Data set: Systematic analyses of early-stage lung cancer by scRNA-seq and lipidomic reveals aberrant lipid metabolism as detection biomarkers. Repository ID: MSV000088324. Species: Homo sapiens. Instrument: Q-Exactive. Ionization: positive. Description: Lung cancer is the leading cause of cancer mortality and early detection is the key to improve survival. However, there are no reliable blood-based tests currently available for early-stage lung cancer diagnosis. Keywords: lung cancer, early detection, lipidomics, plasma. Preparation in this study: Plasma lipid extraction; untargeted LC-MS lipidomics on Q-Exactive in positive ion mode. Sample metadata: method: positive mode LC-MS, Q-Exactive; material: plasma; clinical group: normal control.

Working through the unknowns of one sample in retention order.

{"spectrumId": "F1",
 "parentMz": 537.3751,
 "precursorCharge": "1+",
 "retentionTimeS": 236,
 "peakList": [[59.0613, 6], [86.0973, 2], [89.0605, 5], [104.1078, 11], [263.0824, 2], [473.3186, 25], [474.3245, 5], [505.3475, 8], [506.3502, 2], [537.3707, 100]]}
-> By mass alone: 104.1078 C5H14NO+, 89.0605 C4H9O2+, 86.0973 C5H12N+, 59.0613 C2H7N2+. Often a marker: 104.1078 (choline), 89.0605 (polyethylene glycol unit); isomers are possible. No confident formula. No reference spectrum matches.

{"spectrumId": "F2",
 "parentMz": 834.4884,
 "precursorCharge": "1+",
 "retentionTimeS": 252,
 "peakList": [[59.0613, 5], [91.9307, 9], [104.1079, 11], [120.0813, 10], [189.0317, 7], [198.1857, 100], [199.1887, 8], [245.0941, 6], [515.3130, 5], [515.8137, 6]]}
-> By mass alone: 120.0813 C8H10N+, 104.1079 C5H14NO+, 59.0613 C2H7N2+. No confident formula. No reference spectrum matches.

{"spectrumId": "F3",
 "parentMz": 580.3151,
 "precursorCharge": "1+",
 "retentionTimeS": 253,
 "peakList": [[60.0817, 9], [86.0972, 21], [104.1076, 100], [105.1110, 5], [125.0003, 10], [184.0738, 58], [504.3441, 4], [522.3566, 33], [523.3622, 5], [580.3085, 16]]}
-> By mass alone: 104.1076 C5H14NO+, 86.0972 C5H12N+, 60.0817 C3H10N+. Often a marker: 104.1076 (choline); isomers are possible. No confident formula. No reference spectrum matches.

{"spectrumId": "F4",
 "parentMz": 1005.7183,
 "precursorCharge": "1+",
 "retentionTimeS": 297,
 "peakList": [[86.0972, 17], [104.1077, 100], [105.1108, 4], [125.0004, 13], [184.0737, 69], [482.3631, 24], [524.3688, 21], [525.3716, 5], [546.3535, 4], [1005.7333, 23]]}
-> By mass alone: 104.1077 C5H14NO+, 86.0972 C5H12N+. Often a marker: 104.1077 (choline); isomers are possible. No confident formula. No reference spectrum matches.

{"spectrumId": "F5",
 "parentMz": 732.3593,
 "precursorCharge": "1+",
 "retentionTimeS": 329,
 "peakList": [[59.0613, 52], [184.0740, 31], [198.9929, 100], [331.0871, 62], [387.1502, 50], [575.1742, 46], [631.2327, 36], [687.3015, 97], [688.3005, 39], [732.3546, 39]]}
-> Losses from the precursor: C2H7N to 687.3015. By mass alone: 59.0613 C2H7N2+. No confident formula. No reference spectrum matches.

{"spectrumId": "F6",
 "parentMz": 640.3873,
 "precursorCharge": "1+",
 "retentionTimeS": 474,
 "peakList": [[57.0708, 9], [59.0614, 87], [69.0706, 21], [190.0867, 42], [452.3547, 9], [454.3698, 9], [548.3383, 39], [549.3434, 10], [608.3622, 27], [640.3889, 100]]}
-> Losses from the precursor: CH4O to 608.3622. By mass alone: 69.0706 C5H9+, 59.0614 C2H7N2+, 57.0708 C4H9+. No confident formula. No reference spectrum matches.

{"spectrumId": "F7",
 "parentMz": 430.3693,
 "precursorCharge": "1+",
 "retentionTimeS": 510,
 "peakList": [[59.0614, 24], [69.0708, 4, "C5H9+"], [85.0655, 12, "C5H9O+"], [91.9288, 15], [91.9349, 5], [136.0761, 25, "C8H10NO+"], [164.0709, 100, "C9H10NO2+"], [165.0915, 21, "C10H13O2+"], [167.0712, 7], [430.3704, 44, "C28H48NO2+ (precursor)"]]}
-> Ion formula probably C28H48NO2+.

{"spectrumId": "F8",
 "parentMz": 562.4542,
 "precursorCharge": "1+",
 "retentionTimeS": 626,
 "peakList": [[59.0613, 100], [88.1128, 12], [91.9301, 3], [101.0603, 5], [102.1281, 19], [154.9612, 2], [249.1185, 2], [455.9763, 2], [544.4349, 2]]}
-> By mass alone: 102.1281 C6H16N+, 88.1128 C5H14N+, 59.0613 C2H7N2+. No confident formula. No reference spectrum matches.

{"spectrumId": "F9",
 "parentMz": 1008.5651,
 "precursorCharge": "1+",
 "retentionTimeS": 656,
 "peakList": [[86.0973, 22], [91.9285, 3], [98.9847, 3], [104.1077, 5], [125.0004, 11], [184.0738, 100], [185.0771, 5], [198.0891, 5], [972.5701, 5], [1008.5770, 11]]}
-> By mass alone: 104.1077 C5H14NO+, 86.0973 C5H12N+. No confident formula. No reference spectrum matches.

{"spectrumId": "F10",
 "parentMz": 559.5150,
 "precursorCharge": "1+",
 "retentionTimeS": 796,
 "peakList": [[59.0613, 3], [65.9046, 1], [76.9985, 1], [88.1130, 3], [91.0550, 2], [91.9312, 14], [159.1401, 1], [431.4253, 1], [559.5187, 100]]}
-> Ion formula probably C34H68N2NaO2+. This ion alone may not settle the call.

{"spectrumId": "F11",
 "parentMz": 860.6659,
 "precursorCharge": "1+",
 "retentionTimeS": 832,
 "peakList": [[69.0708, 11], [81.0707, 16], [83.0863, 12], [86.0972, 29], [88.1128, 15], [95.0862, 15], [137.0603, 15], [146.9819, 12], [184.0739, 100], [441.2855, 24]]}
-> By mass alone: 95.0862 C7H11+, 88.1128 C5H14N+, 86.0972 C5H12N+, 83.0863 C6H11+, 81.0707 C6H9+, 69.0708 C5H9+. No confident formula. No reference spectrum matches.

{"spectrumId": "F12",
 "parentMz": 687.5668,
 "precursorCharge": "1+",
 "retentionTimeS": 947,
 "peakList": [[59.0613, 4], [73.0293, 4, "C3H5O2+"], [73.0475, 4], [81.0706, 4, "C6H9+"], [91.0578, 8], [319.2249, 55, "C18H32NaO3+"], [336.2500, 9], [431.0849, 3], [432.0857, 4], [687.5687, 100, "C45H76NaO3+ (precursor)"]]}
-> Likely the lipid CE 18:2;O (C45H76O3, [M+Na]+).

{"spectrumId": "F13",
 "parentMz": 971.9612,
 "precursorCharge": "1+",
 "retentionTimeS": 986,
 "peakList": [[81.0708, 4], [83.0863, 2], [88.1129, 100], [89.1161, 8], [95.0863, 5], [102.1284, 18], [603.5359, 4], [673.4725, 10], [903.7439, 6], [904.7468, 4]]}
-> By mass alone: 102.1284 C6H16N+, 88.1129 C5H14N+. No confident formula. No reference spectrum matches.

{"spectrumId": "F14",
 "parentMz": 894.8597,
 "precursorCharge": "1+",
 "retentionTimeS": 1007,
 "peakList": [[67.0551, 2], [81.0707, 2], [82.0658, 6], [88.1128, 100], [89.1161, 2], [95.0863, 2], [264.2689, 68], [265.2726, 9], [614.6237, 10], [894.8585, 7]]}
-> By mass alone: 88.1128 C5H14N+, 82.0658 C5H8N+. No confident formula. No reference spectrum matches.
